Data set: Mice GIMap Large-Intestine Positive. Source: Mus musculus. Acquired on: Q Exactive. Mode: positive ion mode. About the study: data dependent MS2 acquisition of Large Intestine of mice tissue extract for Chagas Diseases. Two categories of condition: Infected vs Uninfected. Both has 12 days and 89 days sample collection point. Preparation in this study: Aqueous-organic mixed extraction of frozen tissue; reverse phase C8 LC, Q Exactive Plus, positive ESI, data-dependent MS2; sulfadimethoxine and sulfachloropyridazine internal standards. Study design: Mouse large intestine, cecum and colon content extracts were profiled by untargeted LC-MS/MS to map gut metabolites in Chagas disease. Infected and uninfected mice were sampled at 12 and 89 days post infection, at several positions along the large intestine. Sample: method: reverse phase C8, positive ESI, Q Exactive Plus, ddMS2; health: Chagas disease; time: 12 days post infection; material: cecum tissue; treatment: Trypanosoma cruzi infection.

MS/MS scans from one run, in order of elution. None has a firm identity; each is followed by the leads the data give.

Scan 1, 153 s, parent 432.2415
432.2414 100 <C21H38NO6S+ precursor>
414.2313 70 <C21H36NO5S+ loss of H2O>
396.2212 12 <C21H34NO4S+ loss of 2 H2O>
368.2263 9 <C20H34NO3S+ loss of CH2O2 + H2O>
304.1217 25 <C13H22NO5S+ loss of C8H16O>
300.1265 10 <C14H22NO4S+ loss of C7H16O2>
293.2114 52 <C18H29O3+ loss of C3H9NO3S>
276.1269 12 <C12H22NO4S+ loss of C9H16O2>
258.1163 10 <C12H20NO3S+ loss of C9H18O3>
242.1214 9 <C12H20NO2S+ loss of C9H18O4>
240.1055 28 <C12H18NO2S+ loss of C9H20O4>
216.1055 39 <C10H18NO2S+>
204.1054 8 <C9H18NO2S+>
170.0998 16 <C9H16NS+>
155.1070 8 <C9H15O2+>
146.0272 23 <C5H8NO2S+>
139.1120 13 <C9H15O+>
132.0115 9 <C4H6NO2S+>
120.0658 12 <C4H10NO3+>
119.0858 8 <C9H11+>
109.1027 16
107.0871 9
100.0230 23
95.0869 14
93.0713 14
91.0556 9
86.0977 10
86.0072 10
83.0867 8
81.0712 19
79.0555 11
71.0867 12
69.0711 38
67.0555 21
58.9963 9
55.0555 15
-> Tentative composition C21H38NO6S+. A better scan would help confirm this.

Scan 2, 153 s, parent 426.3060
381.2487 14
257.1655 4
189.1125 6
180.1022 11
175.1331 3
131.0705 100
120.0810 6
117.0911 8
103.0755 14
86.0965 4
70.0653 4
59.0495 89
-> Ranked ion formulas (unconfirmed): C20H44NO8+ (92% of fragment height). If C20H44NO8+: fragment formulas: 381.2487 C18H37O8+, 189.1125 C9H17O4+, 180.1022 C10H14NO2+, 131.0705 C6H11O3+, 117.0911 C6H13O2+, 103.0755 C5H11O2+, 59.0495 C3H7O+. Neutral losses: C2H7N to 381.2487.

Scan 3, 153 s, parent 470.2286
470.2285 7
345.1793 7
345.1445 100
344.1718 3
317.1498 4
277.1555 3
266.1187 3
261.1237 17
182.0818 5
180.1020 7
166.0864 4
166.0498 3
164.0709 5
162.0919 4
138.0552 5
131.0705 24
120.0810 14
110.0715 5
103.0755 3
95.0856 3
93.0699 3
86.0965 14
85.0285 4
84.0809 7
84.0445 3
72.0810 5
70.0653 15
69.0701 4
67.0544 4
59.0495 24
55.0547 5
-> Ranked ion formulas (unconfirmed): C25H32N3O6+ (96% of fragment height). Top candidate: [M+H]+ of C25H31N3O6. If C25H32N3O6+: assigned ions: 345.1445 C18H21N2O5+, 317.1498 C17H21N2O4+, 261.1237 C14H17N2O3+, 182.0818 C9H12NO3+, 180.1020 C10H14NO2+, 164.0709 C9H10NO2+, 138.0552 C7H8NO2+, 131.0705 C6H11O3+, 120.0810 C8H10N+, 110.0715 C5H8N3+, 86.0965 C5H12N+, 85.0285 C4H5O2+, 84.0809 C5H10N+, 72.0810 C4H10N+, 70.0653 C4H8N+, 59.0495 C3H7O+, 55.0547 C4H7+.

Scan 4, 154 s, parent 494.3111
412.2846 30 <C26H38NO3+ loss of CH6O4>
376.2120 100 <C21H30NO5+ loss of C6H14O2>
369.1447 100
330.2064 42 <C20H28NO3+ loss of C7H16O4>
312.1960 76
304.1909 48 <C18H26NO3+ loss of C9H18O4>
303.1704 34
291.1705 28
287.1642 26 <C18H23O3+>
277.2166 34 <C18H29O2+>
245.1539 30 <C16H21O2+>
204.0659 69 <C11H10NO3+>
182.0815 80 <C9H12NO3+>
180.1021 85 <C10H14NO2+>
166.0865 78 <C9H12NO2+>
165.0549 44 <C9H9O3+>
157.0651 27 <C11H9O+>
146.0599 30 <C9H8NO+>
136.0759 79 <C8H10NO+>
134.0602 36 <C8H8NO+>
123.0441 34 <C7H7O2+>
120.0809 57 <C8H10N+>
119.0732 28 <C8H9N+•>
114.0662 26
109.1014 29 <C8H13+>
105.0701 32 <C8H9+>
95.0857 33 <C7H11+>
93.0700 38 <C7H9+>
91.0544 48 <C7H7+>
86.0965 88 <C5H12N+>
81.0700 61 <C6H9+>
79.0543 31 <C6H7+>
71.0857 26 <C5H11+>
70.0653 45 <C4H8N+>
67.0544 60 <C5H7+>
55.0546 31 <C4H7+>
-> C27H44NO7+; most likely C27H43NO7 as [M+H]+. No structure assigned. Likely class: Carboxylic acids and derivatives.

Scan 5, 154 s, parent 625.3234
625.3193 19 <C33H45N4O8+ precursor>
607.3110 18 <C33H43N4O7+ loss of H2O>
589.3021 15 <C33H41N4O6+ loss of 2 H2O>
500.2396 100 <C26H34N3O7+ loss of C7H11NO>
482.2288 25 <C26H32N3O6+ loss of C7H13NO2>
470.2286 30 <C25H32N3O6+ loss of C8H13NO2>
464.2180 29 <C26H30N3O5+ loss of C7H15NO3>
422.2079 18 <C24H28N3O4+>
377.1708 47 <C19H25N2O6+>
359.1602 13 <C19H23N2O5+>
346.1912 38 <C22H24N3O+>
329.1747 9 <C20H25O4+>
301.1547 24 <C17H21N2O3+>
299.1398 11 <C17H19N2O3+>
292.1172 9
275.1400 9 <C15H19N2O3+>
247.1109 16
229.1345 10 <C14H17N2O+>
227.1187 8 <C14H15N2O+>
180.1022 21 <C10H14NO2+>
166.0867 8 <C9H12NO2+>
164.0708 10 <C9H10NO2+>
162.0919 9 <C10H12NO+>
138.0914 14 <C8H12NO+>
136.0759 10 <C8H10NO+>
126.0916 11 <C7H12NO+>
124.0760 18 <C7H10NO+>
120.0809 28 <C8H10N+>
110.0714 28 <C5H8N3+>
86.0965 50 <C5H12N+>
84.0810 16 <C5H10N+>
84.0444 8 <C4H6NO+>
83.0857 11 <C6H11+>
72.0809 33 <C4H10N+>
70.0653 77 <C4H8N+>
55.0546 22 <C4H7+>
-> C33H45N4O8+; most likely C33H44N4O8 as [M+H]+. No structure assigned. Likely class: Tetrapyrroles and derivatives.

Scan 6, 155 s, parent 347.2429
311.2227 17 <C18H31O4+ loss of 2 H2O>
293.2114 100 <C18H29O3+ loss of 3 H2O>
275.2008 59 <C18H27O2+ loss of H8O4>
265.2167 7 <C17H29O2+ loss of CH6O4>
257.1901 10 <C18H25O+ loss of H10O5>
247.2055 5 <C17H27O+ loss of CH8O5>
243.1492 4
177.1274 5 <C12H17O+ loss of C6H18O5>
167.1068 6 <C10H15O2+ loss of C8H20O4>
159.1170 8 <C12H15+ loss of C6H20O6>
153.0910 7 <C9H13O2+ loss of C9H22O4>
149.0962 8 <C10H13O+ loss of C8H22O5>
147.1169 10 <C11H15+>
145.1012 10 <C11H13+>
135.1169 8 <C10H15+>
133.1013 14 <C10H13+>
131.0856 10 <C10H11+>
123.1167 5 <C9H15+>
121.1013 19 <C9H13+>
119.0856 10 <C9H11+>
117.0700 5 <C9H9+>
109.1013 20 <C8H13+>
107.0856 16 <C8H11+>
105.0700 12 <C8H9+>
97.1013 7 <C7H13+>
97.0649 6 <C6H9O+>
95.0856 31 <C7H11+>
93.0700 26 <C7H9+>
91.0543 13 <C7H7+>
83.0856 9 <C6H11+>
81.0700 41 <C6H9+>
79.0543 20 <C6H7+>
71.0493 4 <C4H7O+>
69.0700 15 <C5H9+>
67.0544 33 <C5H7+>
55.0546 14 <C4H7+>
-> C18H35O6+; most likely C18H34O6 as [M+H]+. No structure assigned. Likely class: Fatty Acyls.
Candidates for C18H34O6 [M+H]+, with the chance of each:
Phloionic acid, O=C(O)CCCCCCCC(O)C(O)CCCCCCCC(=O)O: 30%
something else: 70%

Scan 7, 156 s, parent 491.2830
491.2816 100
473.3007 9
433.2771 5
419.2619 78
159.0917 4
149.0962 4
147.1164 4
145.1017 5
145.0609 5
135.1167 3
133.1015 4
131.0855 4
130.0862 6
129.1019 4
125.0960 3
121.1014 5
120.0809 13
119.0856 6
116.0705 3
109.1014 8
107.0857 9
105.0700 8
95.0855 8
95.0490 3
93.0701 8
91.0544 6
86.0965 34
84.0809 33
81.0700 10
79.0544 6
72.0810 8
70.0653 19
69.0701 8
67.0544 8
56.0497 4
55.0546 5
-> Ranked ion formulas (unconfirmed): C20H39N6O8+ (96% of fragment height). By mass alone: 159.0917 C10H11N2+, 149.0962 C10H13O+, 147.1164 C11H15+, 145.1017 C11H13+, 145.0609 C5H9N2O3+, 133.1015 C10H13+, 130.0862 C6H12NO2+, 121.1014 C9H13+, 120.0809 C8H10N+, 119.0856 C9H11+, 109.1014 C8H13+, 107.0857 C8H11+, 105.0700 C8H9+, 95.0855 C7H11+, 93.0701 C7H9+, 91.0544 C7H7+, 86.0965 C5H12N+, 84.0809 C5H10N+, 81.0700 C6H9+, 79.0544 C6H7+, 72.0810 C4H10N+, 70.0653 C4H8N+, 69.0701 C5H9+, 67.0544 C5H7+, 55.0546 C4H7+.

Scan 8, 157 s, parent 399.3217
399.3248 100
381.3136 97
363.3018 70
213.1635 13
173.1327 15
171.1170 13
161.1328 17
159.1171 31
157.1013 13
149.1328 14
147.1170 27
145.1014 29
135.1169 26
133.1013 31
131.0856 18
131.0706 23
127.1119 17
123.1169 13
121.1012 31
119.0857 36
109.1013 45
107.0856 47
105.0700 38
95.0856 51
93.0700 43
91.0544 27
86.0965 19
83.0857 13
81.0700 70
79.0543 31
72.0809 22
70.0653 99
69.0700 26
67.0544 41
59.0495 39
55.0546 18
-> Neutral losses: 2 H2O to 363.3018. By mass alone: 173.1327 C13H17+, 171.1170 C13H15+, 161.1328 C12H17+, 159.1171 C12H15+, 157.1013 C12H13+, 149.1328 C11H17+, 147.1170 C11H15+, 145.1014 C11H13+, 135.1169 C10H15+, 133.1013 C10H13+, 131.0856 C10H11+, 131.0706 C6H11O3+, 127.1119 C8H15O+, 123.1169 C9H15+, 121.1012 C9H13+, 119.0857 C9H11+, 109.1013 C8H13+, 107.0856 C8H11+, 105.0700 C8H9+, 95.0856 C7H11+, 93.0700 C7H9+, 91.0544 C7H7+, 86.0965 C5H12N+, 83.0857 C6H11+, 81.0700 C6H9+, 79.0543 C6H7+, 72.0809 C4H10N+, 70.0653 C4H8N+, 69.0700 C5H9+, 67.0544 C5H7+, 59.0495 C3H7O+, 55.0546 C4H7+.

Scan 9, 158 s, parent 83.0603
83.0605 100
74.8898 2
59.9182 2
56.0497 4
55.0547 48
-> C4H7N2+; most likely C4H6N2 as [M+H]+. No structure assigned.

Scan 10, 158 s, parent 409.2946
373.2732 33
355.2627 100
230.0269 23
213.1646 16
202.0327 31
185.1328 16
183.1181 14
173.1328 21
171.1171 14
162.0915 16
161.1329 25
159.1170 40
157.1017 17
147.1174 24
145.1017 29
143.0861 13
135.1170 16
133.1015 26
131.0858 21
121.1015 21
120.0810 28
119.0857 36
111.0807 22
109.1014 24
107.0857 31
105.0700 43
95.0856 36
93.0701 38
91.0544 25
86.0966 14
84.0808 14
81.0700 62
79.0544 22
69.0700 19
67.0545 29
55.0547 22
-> Neutral losses: 2 H2O to 373.2732, 3 H2O to 355.2627. By mass alone: 173.1328 C13H17+, 171.1171 C13H15+, 161.1329 C12H17+, 159.1170 C12H15+, 157.1017 C12H13+, 147.1174 C11H15+, 145.1017 C11H13+, 143.0861 C11H11+, 135.1170 C10H15+, 133.1015 C10H13+, 131.0858 C10H11+, 121.1015 C9H13+, 120.0810 C8H10N+, 119.0857 C9H11+, 111.0807 C7H11O+, 109.1014 C8H13+, 107.0857 C8H11+, 105.0700 C8H9+, 95.0856 C7H11+, 93.0701 C7H9+, 91.0544 C7H7+, 86.0966 C5H12N+, 84.0808 C5H10N+, 81.0700 C6H9+, 79.0544 C6H7+, 69.0700 C5H9+, 67.0545 C5H7+, 55.0547 C4H7+.

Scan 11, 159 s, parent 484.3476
439.2903 9 <C21H43O9+ loss of C2H7N>
359.1607 8
189.1124 7 <C9H17O4+>
184.0733 3
175.1334 4
131.0705 100 <C6H11O3+>
117.0911 8 <C6H13O2+>
110.0714 7
104.1071 4
103.0755 13 <C5H11O2+>
86.0966 5
70.0653 4
59.0495 98 <C3H7O+>
-> Tentative composition C23H50NO9+.

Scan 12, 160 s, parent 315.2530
297.2452 13
279.2323 100 <C18H31O2+ loss of 2 H2O>
261.2219 14 <C18H29O+ loss of 3 H2O>
243.2113 7 <C18H27+ loss of H8O4>
195.1380 8
173.1326 9 <C13H17+ loss of C5H18O4>
161.1328 6 <C12H17+ loss of C6H18O4>
159.1172 10 <C12H15+ loss of C6H20O4>
149.1326 14 <C11H17+ loss of C7H18O4>
147.1171 10 <C11H15+ loss of C7H20O4>
145.1015 8 <C11H13+ loss of C7H22O4>
137.1329 11 <C10H17+ loss of C8H18O4>
135.1170 13 <C10H15+ loss of C8H20O4>
133.1013 16 <C10H13+ loss of C8H22O4>
131.0856 10 <C10H11+ loss of C8H24O4>
123.1169 17 <C9H15+ loss of C9H20O4>
121.1013 18 <C9H13+ loss of C9H22O4>
119.0858 11 <C9H11+ loss of C9H24O4>
115.9642 8
113.0962 14 <C7H13O+>
109.1013 27 <C8H13+>
107.0856 19 <C8H11+>
105.0700 12 <C8H9+>
97.1013 8 <C7H13+>
97.0649 6 <C6H9O+>
95.0856 72 <C7H11+>
93.0700 26 <C7H9+>
91.0543 14 <C7H7+>
85.1013 17 <C6H13+>
83.0856 10 <C6H11+>
81.0700 87 <C6H9+>
79.0544 20 <C6H7+>
69.0700 23 <C5H9+>
67.0544 71 <C5H7+>
57.0703 10 <C4H9+>
55.0546 20 <C4H7+>
-> C18H35O4+; most likely C18H34O4 as [M+H]+. No structure assigned. Likely class: Fatty Acyls.

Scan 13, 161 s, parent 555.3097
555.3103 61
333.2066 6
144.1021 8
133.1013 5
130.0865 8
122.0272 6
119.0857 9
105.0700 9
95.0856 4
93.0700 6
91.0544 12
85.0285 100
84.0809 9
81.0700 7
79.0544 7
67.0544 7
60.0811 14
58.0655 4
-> Ranked ion formulas (unconfirmed): C28H47N2O7S+ (100% of fragment height). If C28H47N2O7S+: assigned ions: 333.2066 C20H29O4+, 144.1021 C7H14NO2+, 133.1013 C10H13+, 130.0865 C6H12NO2+, 122.0272 C3H8NO2S+, 119.0857 C9H11+, 105.0700 C8H9+, 93.0700 C7H9+, 91.0544 C7H7+, 85.0285 C4H5O2+, 84.0809 C5H10N+, 81.0700 C6H9+, 79.0544 C6H7+, 67.0544 C5H7+, 60.0811 C3H10N+, 58.0655 C3H8N+.

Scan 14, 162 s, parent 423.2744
423.2802 17
405.2641 100 <C24H37O5+ loss of H2O>
387.2542 7 <C24H35O4+ loss of 2 H2O>
369.2432 7 <C24H33O3+ loss of 3 H2O>
351.2319 10 <C24H31O2+ loss of H8O4>
341.2478 17 <C23H33O2+ loss of CH6O4>
323.2369 9 <C23H31O+ loss of CH8O5>
199.1487 6 <C15H19+>
185.1327 5 <C14H17+>
173.1326 6 <C13H17+>
171.1170 6 <C13H15+>
161.1324 5 <C12H17+>
159.1171 13 <C12H15+>
157.1014 8 <C12H13+>
149.0964 6 <C10H13O+>
147.1171 11 <C11H15+>
145.1014 19 <C11H13+>
143.0857 7 <C11H11+>
135.1170 12 <C10H15+>
133.1013 15 <C10H13+>
131.0856 12 <C10H11+>
130.0654 10
121.1013 12 <C9H13+>
119.0857 14 <C9H11+>
109.1014 11 <C8H13+>
107.0857 19 <C8H11+>
105.0700 21 <C8H9+>
95.0857 30 <C7H11+>
93.0700 29 <C7H9+>
91.0543 11 <C7H7+>
84.0809 8
81.0700 23 <C6H9+>
79.0544 9 <C6H7+>
69.0701 6 <C5H9+>
67.0545 14 <C5H7+>
55.0546 8 <C4H7+>
-> C24H39O6+; most likely C24H38O6 as [M+H]+. No structure assigned.

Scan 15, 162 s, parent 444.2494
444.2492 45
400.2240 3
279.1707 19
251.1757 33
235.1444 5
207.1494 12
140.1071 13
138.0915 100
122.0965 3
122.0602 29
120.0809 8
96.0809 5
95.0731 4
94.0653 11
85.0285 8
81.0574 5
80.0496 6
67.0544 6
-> Ranked ion formulas (unconfirmed): C24H34N3O5+ (100% of fragment height). Top candidate: [M+H]+ of C24H33N3O5. If C24H34N3O5+: main product ions: 279.1707 C15H23N2O3+, 251.1757 C14H23N2O2+, 235.1444 C13H19N2O2+, 207.1494 C12H19N2O+, 140.1071 C8H14NO+, 138.0915 C8H12NO+, 122.0602 C7H8NO+, 120.0809 C8H10N+, 96.0809 C6H10N+, 94.0653 C6H8N+, 85.0285 C4H5O2+, 80.0496 C5H6N+, 67.0544 C5H7+.

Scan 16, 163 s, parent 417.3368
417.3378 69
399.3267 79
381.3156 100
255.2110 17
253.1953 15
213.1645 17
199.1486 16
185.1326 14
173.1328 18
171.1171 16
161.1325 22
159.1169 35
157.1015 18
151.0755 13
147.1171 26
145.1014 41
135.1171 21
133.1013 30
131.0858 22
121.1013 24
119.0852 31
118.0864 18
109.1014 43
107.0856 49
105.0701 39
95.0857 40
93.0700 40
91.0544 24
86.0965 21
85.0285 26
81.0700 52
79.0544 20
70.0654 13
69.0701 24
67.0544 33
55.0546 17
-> Neutral losses: H2O to 399.3267, 2 H2O to 381.3156. By mass alone: 173.1328 C13H17+, 171.1171 C13H15+, 161.1325 C12H17+, 159.1169 C12H15+, 157.1015 C12H13+, 147.1171 C11H15+, 145.1014 C11H13+, 135.1171 C10H15+, 133.1013 C10H13+, 131.0858 C10H11+, 121.1013 C9H13+, 119.0852 C9H11+, 118.0864 C5H12NO2+, 109.1014 C8H13+, 107.0856 C8H11+, 105.0701 C8H9+, 95.0857 C7H11+, 93.0700 C7H9+, 91.0544 C7H7+, 86.0965 C5H12N+, 85.0285 C4H5O2+, 81.0700 C6H9+, 79.0544 C6H7+, 70.0654 C4H8N+, 69.0701 C5H9+, 67.0544 C5H7+, 55.0546 C4H7+.
